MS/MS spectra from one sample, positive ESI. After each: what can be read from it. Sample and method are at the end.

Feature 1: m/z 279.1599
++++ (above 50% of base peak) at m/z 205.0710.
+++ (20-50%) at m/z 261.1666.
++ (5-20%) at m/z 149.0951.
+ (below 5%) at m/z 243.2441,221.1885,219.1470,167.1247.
Ion formula C16H23O4+; adduct and structure open. This scan alone may not settle the call. Some main peaks are unassigned, so the spectrum may be mixed. Retention 9.3 min.

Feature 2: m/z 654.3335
++++ (above 50% of base peak) at m/z 581.2444 [C29H43O8P2+ (C4H11N lost)].
+++ (20-50%) at m/z 637.3085 [C33H51O8P2+ (NH3 lost)],525.1802 [C25H35O8P2+].
++ (5-20%) at m/z 654.3313 [C33H54NO8P2+ (precursor)],526.1647,393.0870 [C15H23O8P2+],369.1833 [C19H30O5P+].
+ (below 5%) at m/z 637.0591,633.2243,470.0962,362.9512,344.0186,258.0129,226.2346,153.9526,151.9126,151.0391 [C8H7O3+],136.9684,123.8597,107.0249.
Ion formula probably C33H54NO8P2+. Estimated probability 0.58. Retention 7.7 min.
Ranked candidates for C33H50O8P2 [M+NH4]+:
  CC(C)(C)c1ccc(OP2(=O)OCC3(CO2)COP(=O)(Oc2ccc(C(C)(C)C)cc2C(C)(C)C)OC3)c(C(C)(C)C)c1 (33%)
  something else (67%)

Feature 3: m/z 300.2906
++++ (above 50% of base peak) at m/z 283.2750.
Ion formula C18H38NO2+; adduct and structure open. This scan alone may not settle the call. Some main peaks are unassigned, so the spectrum may be mixed. Retention 8.9 min.

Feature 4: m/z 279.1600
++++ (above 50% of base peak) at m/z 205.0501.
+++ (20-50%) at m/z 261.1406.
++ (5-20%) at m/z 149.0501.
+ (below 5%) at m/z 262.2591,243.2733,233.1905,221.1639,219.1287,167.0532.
Ion formula C16H23O4+; adduct and structure open. This scan alone may not settle the call. Some main peaks are unassigned, so the spectrum may be mixed. Retention 7.2 min.

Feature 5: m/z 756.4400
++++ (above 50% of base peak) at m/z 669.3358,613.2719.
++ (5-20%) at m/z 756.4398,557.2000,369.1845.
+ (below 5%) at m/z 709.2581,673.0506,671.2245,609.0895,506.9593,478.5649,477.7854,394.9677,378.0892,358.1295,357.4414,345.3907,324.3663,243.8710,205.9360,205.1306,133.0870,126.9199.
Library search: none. Formula candidates: C35H66NO16+ 0.58. The first would be C35H62O16 as [M+NH4]+. Assuming C35H66NO16+: assigned ions: 669.3358 C30H53O16+, 613.2719 C26H45O16+, 369.1845 C26H25O2+. Retention 8.1 min.

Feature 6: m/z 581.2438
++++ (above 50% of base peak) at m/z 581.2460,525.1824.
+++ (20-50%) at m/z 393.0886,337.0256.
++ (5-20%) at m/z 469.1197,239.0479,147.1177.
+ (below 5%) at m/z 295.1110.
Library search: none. Formula candidates: C23H42NaO15+ 0.22. Neutral losses: C4H8 to 525.1824. Small ions: 147.1177 C11H15+. Retention 7.9 min.

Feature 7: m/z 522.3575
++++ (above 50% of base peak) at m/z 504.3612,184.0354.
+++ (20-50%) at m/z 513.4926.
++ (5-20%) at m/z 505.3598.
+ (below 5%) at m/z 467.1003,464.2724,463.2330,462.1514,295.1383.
Ion formula probably C26H53NO7P+. This scan alone may not settle the call. Some main peaks are unassigned, so the spectrum may be mixed. Retention 7.6 min.

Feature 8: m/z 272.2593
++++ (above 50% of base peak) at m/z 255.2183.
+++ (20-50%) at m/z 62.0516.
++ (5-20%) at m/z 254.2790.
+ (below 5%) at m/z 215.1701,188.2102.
Ion formula probably C16H34NO2+. Retention 7.3 min.

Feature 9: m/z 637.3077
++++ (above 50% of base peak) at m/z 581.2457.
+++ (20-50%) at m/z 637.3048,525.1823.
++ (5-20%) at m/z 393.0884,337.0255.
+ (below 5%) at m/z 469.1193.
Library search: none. Formula candidates: C27H50NaO15+ 0.37. Neutral losses: C4H8 to 581.2457. Retention 8.4 min.

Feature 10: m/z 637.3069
++++ (above 50% of base peak) at m/z 581.2458 [C29H43O8P2+ (C4H8 lost)].
+++ (20-50%) at m/z 525.1824 [C25H35O8P2+].
++ (5-20%) at m/z 637.3082 [C33H51O8P2+ (precursor)],393.0885 [C15H23O8P2+],337.0257.
+ (below 5%) at m/z 469.1200 [C21H27O8P2+].
Ion formula probably C33H51O8P2+. Another ion of the same compound would help confirm this. Estimated probability 0.72. Retention 7.8 min.

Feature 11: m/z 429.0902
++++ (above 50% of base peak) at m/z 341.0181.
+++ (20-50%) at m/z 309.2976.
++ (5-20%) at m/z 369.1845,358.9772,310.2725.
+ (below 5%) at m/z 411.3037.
Likely siloxane background ion. Estimated probability 0.95. Retention 9.4 min.

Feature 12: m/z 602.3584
++++ (above 50% of base peak) at m/z 602.3588 [C34H49N3NaO5+ (precursor)].
+++ (20-50%) at m/z 384.1911 [C19H27N3NaO4+],219.1754 [C15H23O+ (*Cc1cc(C(C)(C)C)c(O)c(C(C)(C)C)c1)],166.0231 [C4H5N3NaO3+].
+ (below 5%) at m/z 241.1576 [C15H22NaO+],133.0864.
Likely Cn1c(=O)n(Cc2cc(C(C)(C)C)c(O)c(C(C)(C)C)c2)c(=O)n(Cc2cc(C(C)(C)C)c(O)c(C(C)(C)C)c2)c1=O (C34H49N3O5, [M+Na]+). Likely class: Benzene and substituted derivatives. Estimated probability 0.77. Retention 9.2 min.
Ranked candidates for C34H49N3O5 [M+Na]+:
  Cn1c(=O)n(Cc2cc(C(C)(C)C)c(O)c(C(C)(C)C)c2)c(=O)n(Cc2cc(C(C)(C)C)c(O)c(C(C)(C)C)c2)c1=O (77%)
  something else (23%)

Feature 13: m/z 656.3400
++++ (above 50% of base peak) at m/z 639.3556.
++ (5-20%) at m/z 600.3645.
Ion formula probably C33H54NO8P2+. The selected precursor is its M+2 isotope peak. Retention 8.0 min.

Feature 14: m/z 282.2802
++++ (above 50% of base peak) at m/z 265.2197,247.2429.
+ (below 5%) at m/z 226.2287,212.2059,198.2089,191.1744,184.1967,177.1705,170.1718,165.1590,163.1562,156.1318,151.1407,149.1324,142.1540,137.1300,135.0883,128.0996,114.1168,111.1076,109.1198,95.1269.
Ion formula C18H36NO+; adduct and structure open. This scan alone may not settle the call. Some main peaks are unassigned, so the spectrum may be mixed. Retention 9.5 min.

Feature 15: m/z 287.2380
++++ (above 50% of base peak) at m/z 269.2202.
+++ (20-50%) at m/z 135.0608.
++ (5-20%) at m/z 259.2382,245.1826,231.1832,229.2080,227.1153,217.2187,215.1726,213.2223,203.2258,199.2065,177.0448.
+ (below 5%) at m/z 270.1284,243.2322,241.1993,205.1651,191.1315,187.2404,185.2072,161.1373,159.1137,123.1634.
Ion formula C20H31O+; adduct and structure open. This scan alone may not settle the call. Retention 9.2 min.

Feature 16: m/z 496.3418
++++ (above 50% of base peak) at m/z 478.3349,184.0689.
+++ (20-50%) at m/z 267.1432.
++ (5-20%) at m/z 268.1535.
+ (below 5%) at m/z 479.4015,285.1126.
Ion formula C24H51NO7P+; adduct and structure open. Retention 7.1 min.

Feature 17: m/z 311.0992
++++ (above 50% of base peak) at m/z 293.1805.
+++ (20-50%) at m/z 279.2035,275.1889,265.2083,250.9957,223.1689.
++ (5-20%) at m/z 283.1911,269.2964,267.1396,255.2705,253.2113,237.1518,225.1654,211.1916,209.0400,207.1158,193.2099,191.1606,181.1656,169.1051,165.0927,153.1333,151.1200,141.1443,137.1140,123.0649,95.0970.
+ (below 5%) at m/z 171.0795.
Likely siloxane background ion. This scan alone may not settle the call. Estimated probability 0.93. Retention 8.4 min.

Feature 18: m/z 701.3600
++++ (above 50% of base peak) at m/z 401.2111 [C20H34O6P+].
+++ (20-50%) at m/z 245.0953 [C11H18O4P+].
++ (5-20%) at m/z 701.3617 [C35H59O10P2+ (precursor)],402.2142,241.0641 [C11H14O4P+],189.0323 [C7H10O4P+].
+ (below 5%) at m/z 371.2005,345.1483,301.1581.
Ion formula probably C35H59O10P2+. Estimated probability 0.75. Retention 8.4 min.

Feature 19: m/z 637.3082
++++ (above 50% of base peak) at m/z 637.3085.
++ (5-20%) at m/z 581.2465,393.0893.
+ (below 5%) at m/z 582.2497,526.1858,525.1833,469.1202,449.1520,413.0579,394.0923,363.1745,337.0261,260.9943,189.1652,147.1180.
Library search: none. Formula: undetermined. Neutral losses: C4H8 to 581.2465. Small ions: 147.1180 C11H15+. Retention 9.4 min.

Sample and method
Instrument: LTQ Velos ETD
Preparation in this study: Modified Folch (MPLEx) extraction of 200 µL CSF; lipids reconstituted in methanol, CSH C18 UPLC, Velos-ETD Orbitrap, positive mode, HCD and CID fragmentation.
Run type: pooled QC
Method: lipidomics LC-MS/MS positive mode
Dataset: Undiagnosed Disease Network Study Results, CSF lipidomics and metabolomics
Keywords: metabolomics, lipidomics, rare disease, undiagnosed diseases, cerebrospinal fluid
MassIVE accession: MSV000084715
